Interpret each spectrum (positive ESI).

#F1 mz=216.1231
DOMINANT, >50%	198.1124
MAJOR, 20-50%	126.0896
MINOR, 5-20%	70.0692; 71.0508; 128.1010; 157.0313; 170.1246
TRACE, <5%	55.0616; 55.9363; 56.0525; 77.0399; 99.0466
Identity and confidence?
Best ion formula, uncertain: C10H18NO4+. The call may need more than this one scan. Confidence 0.83. tR 31.3 min.
Annotated peaks: 198.1124 = C10H16NO3+

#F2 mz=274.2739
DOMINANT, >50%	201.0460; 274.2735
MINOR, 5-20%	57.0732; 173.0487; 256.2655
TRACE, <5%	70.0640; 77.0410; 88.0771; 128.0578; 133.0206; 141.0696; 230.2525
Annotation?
Likely formula C16H32O2 ([M+NH4]+, ion C16H36NO2+). tR 31.3 min.

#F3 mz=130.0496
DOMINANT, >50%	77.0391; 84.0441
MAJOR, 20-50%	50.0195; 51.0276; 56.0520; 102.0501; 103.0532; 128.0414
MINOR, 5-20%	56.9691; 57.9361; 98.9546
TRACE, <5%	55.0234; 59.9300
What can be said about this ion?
The ion is C5H8NO3+. Much of the strong signal is not assigned to this ion. tR 31.4 min.

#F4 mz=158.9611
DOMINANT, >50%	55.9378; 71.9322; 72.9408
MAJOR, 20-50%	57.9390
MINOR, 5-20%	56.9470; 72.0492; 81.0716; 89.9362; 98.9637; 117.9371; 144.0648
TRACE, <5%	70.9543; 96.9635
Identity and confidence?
Reads as inorganic or metal-containing ion. Confidence 0.80. tR 31.4 min.

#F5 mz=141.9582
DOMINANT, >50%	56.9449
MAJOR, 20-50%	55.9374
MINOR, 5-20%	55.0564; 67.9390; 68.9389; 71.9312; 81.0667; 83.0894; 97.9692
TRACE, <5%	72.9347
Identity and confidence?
Reads as inorganic or metal-containing ion. Confidence 0.80. tR 31.4 min.

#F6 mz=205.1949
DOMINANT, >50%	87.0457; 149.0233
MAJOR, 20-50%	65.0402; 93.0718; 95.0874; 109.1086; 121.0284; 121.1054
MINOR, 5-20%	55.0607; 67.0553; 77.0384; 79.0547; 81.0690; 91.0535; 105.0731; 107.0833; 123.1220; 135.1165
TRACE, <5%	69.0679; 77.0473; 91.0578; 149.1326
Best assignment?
The ion is C15H25+. Much of the strong signal is not assigned to this ion. tR 31.4 min.

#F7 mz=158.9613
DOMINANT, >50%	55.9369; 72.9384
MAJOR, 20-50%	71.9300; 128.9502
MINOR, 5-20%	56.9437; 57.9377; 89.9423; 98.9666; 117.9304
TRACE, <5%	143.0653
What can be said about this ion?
Reads as inorganic or metal-containing ion. Confidence 0.80. tR 31.4 min.

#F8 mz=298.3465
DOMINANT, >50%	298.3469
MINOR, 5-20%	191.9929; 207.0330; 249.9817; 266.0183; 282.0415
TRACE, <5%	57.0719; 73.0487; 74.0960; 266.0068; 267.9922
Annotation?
The ion is C20H44N+. tR 31.7 min.

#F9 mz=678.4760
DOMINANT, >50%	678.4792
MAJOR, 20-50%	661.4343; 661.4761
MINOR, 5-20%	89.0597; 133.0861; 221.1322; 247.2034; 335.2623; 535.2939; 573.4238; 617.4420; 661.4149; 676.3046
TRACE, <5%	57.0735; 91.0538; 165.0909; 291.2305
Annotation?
Best ion formula, uncertain: C35H68NO11+. tR 31.7 min.

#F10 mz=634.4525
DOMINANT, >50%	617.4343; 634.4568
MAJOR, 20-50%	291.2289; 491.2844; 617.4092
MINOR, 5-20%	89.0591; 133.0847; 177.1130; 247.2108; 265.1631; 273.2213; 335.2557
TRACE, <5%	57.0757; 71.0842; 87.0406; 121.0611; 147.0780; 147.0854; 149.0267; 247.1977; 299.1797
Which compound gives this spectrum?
The ion is C33H64NO10+. This scan alone may not settle the call. tR 31.7 min.

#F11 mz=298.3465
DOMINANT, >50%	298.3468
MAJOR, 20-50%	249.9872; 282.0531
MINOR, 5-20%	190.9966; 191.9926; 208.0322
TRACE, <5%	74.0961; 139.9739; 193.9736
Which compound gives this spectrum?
Best ion formula, uncertain: C20H44N+. tR 31.7 min.

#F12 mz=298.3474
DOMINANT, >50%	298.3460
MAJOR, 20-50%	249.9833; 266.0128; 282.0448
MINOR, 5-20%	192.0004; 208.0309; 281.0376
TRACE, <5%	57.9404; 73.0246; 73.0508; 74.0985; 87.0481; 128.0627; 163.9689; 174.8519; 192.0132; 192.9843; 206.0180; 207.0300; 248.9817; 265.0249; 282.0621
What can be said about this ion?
Best ion formula, uncertain: C20H44N+. This scan alone may not settle the call. tR 31.8 min.

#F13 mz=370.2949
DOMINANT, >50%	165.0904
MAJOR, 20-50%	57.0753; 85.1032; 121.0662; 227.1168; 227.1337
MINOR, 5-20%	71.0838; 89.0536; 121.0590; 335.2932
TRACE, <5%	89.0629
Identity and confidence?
The ion is C21H40NO4+. tR 31.8 min.

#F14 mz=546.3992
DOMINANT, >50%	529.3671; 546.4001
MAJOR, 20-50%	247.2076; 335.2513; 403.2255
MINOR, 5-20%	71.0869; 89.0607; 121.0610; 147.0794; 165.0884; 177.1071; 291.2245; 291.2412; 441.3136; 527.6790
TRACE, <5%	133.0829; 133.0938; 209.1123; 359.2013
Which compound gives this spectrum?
The ion is C29H56NO8+. This scan alone may not settle the call. tR 31.8 min.

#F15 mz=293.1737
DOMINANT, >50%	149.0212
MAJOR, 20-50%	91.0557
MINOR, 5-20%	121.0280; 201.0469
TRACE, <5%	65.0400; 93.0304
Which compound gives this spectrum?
Best ion formula, uncertain: C17H25O4+. This scan alone may not settle the call. tR 31.8 min.

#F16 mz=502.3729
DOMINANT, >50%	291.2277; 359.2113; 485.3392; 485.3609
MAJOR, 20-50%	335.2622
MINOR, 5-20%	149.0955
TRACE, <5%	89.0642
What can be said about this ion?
Best ion formula, uncertain: C27H52NO7+. This scan alone may not settle the call. Much of the strong signal is not assigned to this ion. tR 31.8 min.

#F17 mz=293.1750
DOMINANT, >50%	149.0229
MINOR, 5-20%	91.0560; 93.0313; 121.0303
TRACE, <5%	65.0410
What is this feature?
Likely formula C17H24O4 ([M+H]+, ion C17H25O4+). This scan alone may not settle the call. Confidence 0.86. tR 31.8 min.
Candidates for C17H24O4 [M+H]+, with the chance of each: monoisononyl phthalate, CC(C)CCCCCCOC(=O)c1ccccc1C(=O)O 14%; 2-nonoxycarbonylbenzoic acid, CCCCCCCCCOC(=O)c1ccccc1C(=O)O 13%; something else 73%
Annotated peaks: 149.0229 = C8H5O3+

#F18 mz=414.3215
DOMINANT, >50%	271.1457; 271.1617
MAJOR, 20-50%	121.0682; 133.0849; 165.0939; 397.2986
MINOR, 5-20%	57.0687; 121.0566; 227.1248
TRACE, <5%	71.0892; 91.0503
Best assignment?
Best ion formula, uncertain: C23H44NO5+. Much of the strong signal is not assigned to this ion. tR 31.8 min.

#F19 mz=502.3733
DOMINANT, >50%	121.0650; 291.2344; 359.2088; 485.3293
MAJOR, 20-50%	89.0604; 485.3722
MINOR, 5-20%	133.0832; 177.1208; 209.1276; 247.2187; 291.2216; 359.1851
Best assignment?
Best ion formula, uncertain: C27H52NO7+. tR 31.8 min.

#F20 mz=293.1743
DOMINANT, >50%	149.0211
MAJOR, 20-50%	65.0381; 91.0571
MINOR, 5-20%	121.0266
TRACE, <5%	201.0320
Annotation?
The ion is C17H25O4+. This scan alone may not settle the call. Much of the strong signal is not assigned to this ion. tR 31.9 min.

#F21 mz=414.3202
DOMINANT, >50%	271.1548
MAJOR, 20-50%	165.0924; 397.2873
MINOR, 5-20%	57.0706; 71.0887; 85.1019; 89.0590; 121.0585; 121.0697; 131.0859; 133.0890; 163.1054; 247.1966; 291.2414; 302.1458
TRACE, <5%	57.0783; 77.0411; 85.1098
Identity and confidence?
Likely formula C23H40O5 ([M+NH4]+, ion C23H44NO5+). This scan alone may not settle the call. Confidence 0.93. tR 31.9 min.
Candidates for C23H40O5 [M+NH4]+, with the chance of each: CCCCCCC(C)(C)c1ccc(OCCOCCOCCOCCO)cc1 31%; nonoxynol 4, CCCCCCCCCc1ccc(OCCOCCOCCOCCO)cc1 5%; something else 64%
Annotated peaks: 271.1548 = C14H23O5+; 165.0924 = C10H13O2+; 131.0859 = C10H11+; 85.1019 = C6H13+; 57.0706 = C4H9+

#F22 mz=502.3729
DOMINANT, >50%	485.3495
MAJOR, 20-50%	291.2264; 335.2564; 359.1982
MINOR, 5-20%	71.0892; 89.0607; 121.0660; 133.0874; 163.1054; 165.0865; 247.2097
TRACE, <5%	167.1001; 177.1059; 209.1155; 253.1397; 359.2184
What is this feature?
Likely formula C27H48O7 ([M+NH4]+, ion C27H52NO7+). This scan alone may not settle the call. Confidence 0.84. tR 31.9 min.
Candidates for C27H48O7 [M+NH4]+, with the chance of each: CCCCCCC(C)(C)c1ccc(OCCOCCOCCOCCOCCOCCO)cc1 11%; CCCCCCCCCc1ccc(OCCOCCOCCOCCOCCOCCO)cc1 10%; something else 79%
Annotated peaks: 485.3495 = C27H49O7+; 121.0660 = C8H9O+

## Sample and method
Source given for the study: vinegar
Instrument: Agilent 5977B,  TripleTOF5600
This injection: material: commercial vinegar
Project: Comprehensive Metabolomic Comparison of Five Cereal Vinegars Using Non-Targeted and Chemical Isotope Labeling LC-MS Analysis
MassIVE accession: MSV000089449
